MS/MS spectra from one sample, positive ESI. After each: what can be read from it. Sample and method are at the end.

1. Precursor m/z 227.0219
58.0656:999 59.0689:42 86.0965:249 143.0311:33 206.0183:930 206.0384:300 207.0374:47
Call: No annotation. Retention 68 s.

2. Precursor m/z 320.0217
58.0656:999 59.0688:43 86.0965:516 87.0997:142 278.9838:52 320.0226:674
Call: Fragments with one fitting formula: 86.0965 C5H12N+, 58.0656 C3H8N+. Retention 69 s.

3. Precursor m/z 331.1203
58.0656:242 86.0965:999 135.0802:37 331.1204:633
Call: Fragments with one fitting formula: 86.0965 C5H12N+, 58.0656 C3H8N+. Candidate ion formulas, none certain: C17H20N2O3P+ (score 0.10, explains 79%). Retention 69 s.

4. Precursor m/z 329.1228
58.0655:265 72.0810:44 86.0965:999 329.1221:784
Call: Fragments with one fitting formula: 86.0965 C5H12N+, 58.0655 C3H8N+. Retention 74 s.

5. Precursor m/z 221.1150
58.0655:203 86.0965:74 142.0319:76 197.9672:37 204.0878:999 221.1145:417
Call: Neutral losses: NH3 to 204.0878. Fragments with one fitting formula: 86.0965 C5H12N+, 58.0655 C3H8N+. Retention 78 s.

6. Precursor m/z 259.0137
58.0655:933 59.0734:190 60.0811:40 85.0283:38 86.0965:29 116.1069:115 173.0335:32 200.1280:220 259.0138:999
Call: Fragments with one fitting formula: 58.0655 C3H8N+. Retention 82 s.

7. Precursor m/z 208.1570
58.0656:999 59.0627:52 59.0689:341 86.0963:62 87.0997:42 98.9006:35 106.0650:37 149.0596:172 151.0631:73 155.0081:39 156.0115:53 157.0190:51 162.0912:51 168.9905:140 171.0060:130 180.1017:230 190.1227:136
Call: Fragments with one fitting formula: 86.0963 C5H12N+, 58.0656 C3H8N+. Retention 84 s.

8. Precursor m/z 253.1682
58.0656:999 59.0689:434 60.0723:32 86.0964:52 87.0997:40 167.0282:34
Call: Fragments with one fitting formula: 86.0964 C5H12N+, 58.0656 C3H8N+. Retention 84 s.

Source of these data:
Source given for the study: environmental samples
Mass spectrometer: Q Exactive
Preparation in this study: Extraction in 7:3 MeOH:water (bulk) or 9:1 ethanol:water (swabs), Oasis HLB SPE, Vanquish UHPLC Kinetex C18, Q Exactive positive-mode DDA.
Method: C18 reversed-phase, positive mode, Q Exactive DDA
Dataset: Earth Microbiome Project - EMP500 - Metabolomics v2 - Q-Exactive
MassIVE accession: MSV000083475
